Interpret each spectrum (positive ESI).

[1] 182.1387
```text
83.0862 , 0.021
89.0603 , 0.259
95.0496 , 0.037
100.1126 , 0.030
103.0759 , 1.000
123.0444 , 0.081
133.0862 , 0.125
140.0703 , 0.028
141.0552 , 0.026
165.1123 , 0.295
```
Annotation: [M+NH4]+ of C7H16O4, probably Triethylene glycol monomethyl ether, COCCOCCOCCO. Class: Organooxygen compounds. RT = 124 s.
Assigned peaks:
- 89.0603 C4H9O2+
- 103.0759 C5H11O2+ from *CCOCCOC
- 165.1123 C7H17O4+
Possible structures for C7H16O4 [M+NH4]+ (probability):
- Triethylene glycol monomethyl ether, COCCOCCOCCO (80%)
- none of these (20%)

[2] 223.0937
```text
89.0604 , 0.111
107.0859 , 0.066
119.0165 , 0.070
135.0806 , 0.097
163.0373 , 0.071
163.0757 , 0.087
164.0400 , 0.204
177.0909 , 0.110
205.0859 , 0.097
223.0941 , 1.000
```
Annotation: Tentative composition C10H16NaO4+. This scan alone may not settle the call. RT = 130 s.
Assigned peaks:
- 89.0604 C4H9O2+
- 107.0859 C8H11+
- 163.0373 C7H8NaO3+
- 163.0757 C10H11O2+
- 223.0941 precursor

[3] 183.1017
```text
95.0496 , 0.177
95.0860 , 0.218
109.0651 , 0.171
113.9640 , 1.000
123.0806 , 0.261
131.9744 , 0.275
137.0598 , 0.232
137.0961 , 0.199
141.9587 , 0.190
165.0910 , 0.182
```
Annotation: Likely formula C10H14O3 ([M+H]+, ion C10H15O3+). RT = 112 s.
Assigned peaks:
- 95.0496 C6H7O+
- 95.0860 C7H11+
- 109.0651 C7H9O+
- 137.0598 C8H9O2+
- 137.0961 C9H13O+
- 165.0910 C10H13O2+

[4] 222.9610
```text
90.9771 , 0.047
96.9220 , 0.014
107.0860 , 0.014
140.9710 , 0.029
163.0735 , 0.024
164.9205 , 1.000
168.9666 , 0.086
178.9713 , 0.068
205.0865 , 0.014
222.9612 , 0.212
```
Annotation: Likely inorganic or metal-containing ion. RT = 35 s

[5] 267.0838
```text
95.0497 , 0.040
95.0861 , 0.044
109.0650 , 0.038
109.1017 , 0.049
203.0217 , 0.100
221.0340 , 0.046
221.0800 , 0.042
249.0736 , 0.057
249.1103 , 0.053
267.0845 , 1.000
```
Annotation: Likely formula C11H16O6 ([M+Na]+, ion C11H16NaO6+). RT = 134 s.
Assigned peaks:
- 95.0497 C6H7O+
- 95.0861 C7H11+
- 109.0650 C7H9O+
- 109.1017 C8H13+
- 249.0736 C11H14NaO5+
- 267.0845 precursor

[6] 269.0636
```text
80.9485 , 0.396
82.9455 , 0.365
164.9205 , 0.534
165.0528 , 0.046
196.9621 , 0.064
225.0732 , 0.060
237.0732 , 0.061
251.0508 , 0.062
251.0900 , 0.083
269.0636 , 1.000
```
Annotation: Tentative composition C10H14NaO7+. This scan alone may not settle the call. RT = 42 s

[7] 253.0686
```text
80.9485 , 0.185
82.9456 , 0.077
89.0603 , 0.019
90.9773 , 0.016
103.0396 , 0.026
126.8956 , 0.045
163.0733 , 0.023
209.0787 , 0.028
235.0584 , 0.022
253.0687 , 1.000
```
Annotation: Neutral losses: H2O to 235.0584, CO2 to 209.0787. Fragments with one fitting formula: 103.0396 C4H7O3+, 89.0603 C4H9O2+. RT = 41 s

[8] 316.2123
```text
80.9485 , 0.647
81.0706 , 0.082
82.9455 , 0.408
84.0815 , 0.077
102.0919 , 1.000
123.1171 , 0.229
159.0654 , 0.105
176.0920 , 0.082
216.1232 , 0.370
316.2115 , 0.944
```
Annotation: Tentative composition C16H30NO5+. RT = 42 s.
Assigned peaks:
- 81.0706 C6H9+
- 84.0815 C5H10N+
- 102.0919 C5H12NO+
- 123.1171 C9H15+
- 159.0654 C7H11O4+
- 176.0920 C7H14NO4+
- 216.1232 C10H18NO4+
- 316.2115 precursor
Possible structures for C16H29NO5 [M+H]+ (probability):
- COC(=O)CCC(=O)OCCN1C(C)(C)CC(O)CC1(C)C (14%)
- C=C(CC(=O)OC)OOCCN1C(C)(C)CC(O)CC1(C)C (10%)
- CC1(C)CC(O)CC(C)(C)N1CCOC(=O)CCCC(=O)O (in silico) (5%)
- none of these (71%)

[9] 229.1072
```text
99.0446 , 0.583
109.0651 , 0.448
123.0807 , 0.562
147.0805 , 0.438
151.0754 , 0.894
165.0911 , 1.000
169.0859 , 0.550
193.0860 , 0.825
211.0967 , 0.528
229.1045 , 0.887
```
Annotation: Neutral losses: H2O to 211.0967, 2 H2O to 193.0860, C2H4O2 to 169.0859, CH2O2 + H2O to 165.0911. Fragments with one fitting formula: 109.0651 C7H9O+, 99.0446 C5H7O2+. RT = 207 s

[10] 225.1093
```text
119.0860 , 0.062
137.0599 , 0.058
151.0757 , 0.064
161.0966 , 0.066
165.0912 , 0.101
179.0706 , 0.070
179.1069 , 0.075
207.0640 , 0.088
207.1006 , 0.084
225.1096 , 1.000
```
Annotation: Likely formula C10H18O4 ([M+Na]+, ion C10H18NaO4+). RT = 74 s.
Assigned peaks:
- 119.0860 C9H11+
- 137.0599 C8H9O2+
- 151.0757 C9H11O2+
- 165.0912 C10H13O2+
- 207.1006 C10H16NaO3+
- 225.1096 precursor

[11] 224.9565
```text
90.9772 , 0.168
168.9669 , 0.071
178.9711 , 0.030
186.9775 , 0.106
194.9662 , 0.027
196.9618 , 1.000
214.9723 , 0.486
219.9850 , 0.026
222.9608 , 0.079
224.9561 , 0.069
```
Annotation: Likely inorganic or metal-containing ion. RT = 34 s

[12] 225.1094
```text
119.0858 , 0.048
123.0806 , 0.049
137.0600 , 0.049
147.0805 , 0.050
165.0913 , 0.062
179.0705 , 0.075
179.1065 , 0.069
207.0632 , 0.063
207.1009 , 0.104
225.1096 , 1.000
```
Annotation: Tentative composition C10H18NaO4+. The call may need more than this one scan. RT = 103 s.
Assigned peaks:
- 119.0858 C9H11+
- 137.0600 C8H9O2+
- 147.0805 C10H11O+
- 165.0913 C10H13O2+
- 225.1096 precursor

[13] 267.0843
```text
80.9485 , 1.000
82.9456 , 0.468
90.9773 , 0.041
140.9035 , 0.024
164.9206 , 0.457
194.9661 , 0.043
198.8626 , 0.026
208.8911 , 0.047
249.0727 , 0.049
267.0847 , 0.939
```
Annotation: Tentative composition C11H16NaO6+. This scan alone may not settle the call. Much of the strong signal is not assigned to this ion. RT = 43 s

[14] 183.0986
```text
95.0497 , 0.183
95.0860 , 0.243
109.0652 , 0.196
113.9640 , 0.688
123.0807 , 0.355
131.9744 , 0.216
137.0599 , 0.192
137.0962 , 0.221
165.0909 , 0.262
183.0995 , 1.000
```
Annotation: The ion is C6H11N6O+. Much of the strong signal is not assigned to this ion. RT = 134 s

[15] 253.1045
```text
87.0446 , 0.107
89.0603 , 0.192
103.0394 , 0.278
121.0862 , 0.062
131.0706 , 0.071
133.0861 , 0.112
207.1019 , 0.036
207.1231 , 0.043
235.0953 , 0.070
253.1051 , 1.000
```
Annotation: Likely formula C11H18O5 ([M+Na]+, ion C11H18NaO5+). RT = 149 s.
Assigned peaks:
- 87.0446 C4H7O2+
- 89.0603 C4H9O2+
- 103.0394 C4H7O3+
- 131.0706 C6H11O3+
- 235.0953 C11H16NaO4+
- 253.1051 precursor

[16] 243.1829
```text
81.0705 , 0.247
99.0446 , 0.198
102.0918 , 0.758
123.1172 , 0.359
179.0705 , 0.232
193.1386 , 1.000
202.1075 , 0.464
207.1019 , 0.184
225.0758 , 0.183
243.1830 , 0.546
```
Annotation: Fragments with one fitting formula: 123.1172 C9H15+, 102.0918 C5H12NO+, 81.0705 C6H9+. RT = 155 s

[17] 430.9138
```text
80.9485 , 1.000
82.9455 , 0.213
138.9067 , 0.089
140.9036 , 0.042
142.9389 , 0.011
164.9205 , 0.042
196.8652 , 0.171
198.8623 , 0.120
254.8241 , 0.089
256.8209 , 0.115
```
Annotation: Likely inorganic or metal-containing ion. RT = 37 s

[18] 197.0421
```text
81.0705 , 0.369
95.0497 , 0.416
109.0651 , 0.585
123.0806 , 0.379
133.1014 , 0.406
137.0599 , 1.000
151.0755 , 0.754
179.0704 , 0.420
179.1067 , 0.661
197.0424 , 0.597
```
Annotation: Tentative composition C7H10NaO5+. Much of the strong signal is not assigned to this ion. RT = 91 s

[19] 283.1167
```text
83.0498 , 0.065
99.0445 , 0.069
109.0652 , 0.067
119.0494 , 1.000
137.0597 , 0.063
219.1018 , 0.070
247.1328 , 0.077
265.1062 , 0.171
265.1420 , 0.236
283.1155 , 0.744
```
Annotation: Ranked ion formulas (unconfirmed): C14H19O6+ (score 0.74, explains 57%). The first would be C14H18O6 as [M+H]+. If C14H19O6+: main product ions: 219.1018 C13H15O3+, 137.0597 C8H9O2+, 119.0494 C8H7O+, 109.0652 C7H9O+, 99.0445 C5H7O2+, 83.0498 C5H7O+. Neutral losses: H2O to 265.1062. RT = 222 s

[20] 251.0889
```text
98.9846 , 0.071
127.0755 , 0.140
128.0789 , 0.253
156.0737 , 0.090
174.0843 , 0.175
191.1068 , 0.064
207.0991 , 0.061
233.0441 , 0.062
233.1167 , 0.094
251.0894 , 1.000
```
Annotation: Tentative composition C11H16NaO5+. RT = 228 s.
Assigned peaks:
- 127.0755 C7H11O2+
- 207.0991 C10H16NaO3+
- 251.0894 precursor

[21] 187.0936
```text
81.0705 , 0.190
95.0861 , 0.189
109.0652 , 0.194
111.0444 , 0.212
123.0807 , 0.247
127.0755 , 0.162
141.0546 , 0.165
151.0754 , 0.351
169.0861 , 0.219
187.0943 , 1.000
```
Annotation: The ion is C7H16NaO4+. Another ion of the same compound would help confirm this. RT = 99 s

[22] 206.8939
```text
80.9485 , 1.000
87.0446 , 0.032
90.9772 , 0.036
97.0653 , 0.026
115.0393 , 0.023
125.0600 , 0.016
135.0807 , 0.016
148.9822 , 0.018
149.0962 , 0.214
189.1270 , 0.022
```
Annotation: Reads as salt cluster ion (CHO2Cl2Na4+). RT = 37 s

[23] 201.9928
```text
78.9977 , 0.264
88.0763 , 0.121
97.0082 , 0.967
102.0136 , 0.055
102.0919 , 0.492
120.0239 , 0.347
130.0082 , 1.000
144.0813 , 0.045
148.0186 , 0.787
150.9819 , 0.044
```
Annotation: Not annotated. RT = 37 s

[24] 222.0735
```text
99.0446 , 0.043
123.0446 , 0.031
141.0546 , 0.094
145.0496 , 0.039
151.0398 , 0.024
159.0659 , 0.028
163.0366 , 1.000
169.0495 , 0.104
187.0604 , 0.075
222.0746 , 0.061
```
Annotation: Tentative composition C9H13NNaO4+. RT = 64 s.
Assigned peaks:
- 99.0446 C5H7O2+
- 141.0546 C7H9O3+
- 163.0366 C7H8NaO3+
- 169.0495 C8H9O4+
- 222.0746 precursor

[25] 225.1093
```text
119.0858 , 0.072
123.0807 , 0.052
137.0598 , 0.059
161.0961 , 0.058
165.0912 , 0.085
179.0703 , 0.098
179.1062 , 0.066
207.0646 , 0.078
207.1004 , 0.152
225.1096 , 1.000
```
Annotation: Tentative composition C10H18NaO4+. This scan alone may not settle the call. RT = 144 s.
Assigned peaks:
- 119.0858 C9H11+
- 137.0598 C8H9O2+
- 165.0912 C10H13O2+
- 207.1004 C10H16NaO3+
- 225.1096 precursor

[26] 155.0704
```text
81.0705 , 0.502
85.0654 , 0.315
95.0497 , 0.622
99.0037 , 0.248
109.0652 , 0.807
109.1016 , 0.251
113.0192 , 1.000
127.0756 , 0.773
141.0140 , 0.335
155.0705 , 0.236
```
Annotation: The ion is C8H11O3+. RT = 51 s.
Assigned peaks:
- 81.0705 C6H9+
- 85.0654 C5H9O+
- 95.0497 C6H7O+
- 109.0652 C7H9O+
- 127.0756 C7H11O2+
- 155.0705 precursor

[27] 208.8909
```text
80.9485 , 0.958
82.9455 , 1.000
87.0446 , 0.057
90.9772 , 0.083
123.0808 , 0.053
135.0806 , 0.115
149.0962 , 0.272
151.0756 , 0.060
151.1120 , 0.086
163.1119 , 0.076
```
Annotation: Unassigned. RT = 38 s

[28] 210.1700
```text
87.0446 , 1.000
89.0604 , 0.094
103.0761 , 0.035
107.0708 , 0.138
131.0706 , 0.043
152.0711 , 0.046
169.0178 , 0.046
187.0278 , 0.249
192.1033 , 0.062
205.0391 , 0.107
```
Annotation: Fragments with one fitting formula: 107.0708 C4H11O3+. RT = 124 s

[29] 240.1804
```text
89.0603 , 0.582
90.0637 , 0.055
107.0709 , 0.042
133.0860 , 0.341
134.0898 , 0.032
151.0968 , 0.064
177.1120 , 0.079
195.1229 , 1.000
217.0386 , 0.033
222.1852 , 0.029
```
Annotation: [M+NH4]+ of C10H22O5, probably 3,6,9,12-Tetraoxatetradecan-1-ol, CCOCCOCCOCCOCCO. Class: Organooxygen compounds. RT = 104 s.
Assigned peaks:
- 89.0603 C4H9O2+
- 107.0709 C4H11O3+ from *OCCOCCO
- 151.0968 C6H15O4+ from *OCCOCCOCCO
- 177.1120 C8H17O4+
- 195.1229 C8H19O5+
Possible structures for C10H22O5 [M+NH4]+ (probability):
- 3,6,9,12-Tetraoxatetradecan-1-ol, CCOCCOCCOCCOCCO (72%)
- none of these (28%)

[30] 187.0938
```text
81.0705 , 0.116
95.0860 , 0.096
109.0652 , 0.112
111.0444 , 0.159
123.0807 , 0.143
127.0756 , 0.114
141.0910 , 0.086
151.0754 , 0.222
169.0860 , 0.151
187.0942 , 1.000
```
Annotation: The ion is C7H16NaO4+. Another ion of the same compound would help confirm this. RT = 125 s

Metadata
Source given for the study: Lingulodinium
Instrument: Q Exactive
Preparation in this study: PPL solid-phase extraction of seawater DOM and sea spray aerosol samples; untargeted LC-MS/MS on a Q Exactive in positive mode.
Sample metadata: material: sea spray aerosol (PPL extracted); setting: coastal pier, red tide bloom; method: positive mode
Data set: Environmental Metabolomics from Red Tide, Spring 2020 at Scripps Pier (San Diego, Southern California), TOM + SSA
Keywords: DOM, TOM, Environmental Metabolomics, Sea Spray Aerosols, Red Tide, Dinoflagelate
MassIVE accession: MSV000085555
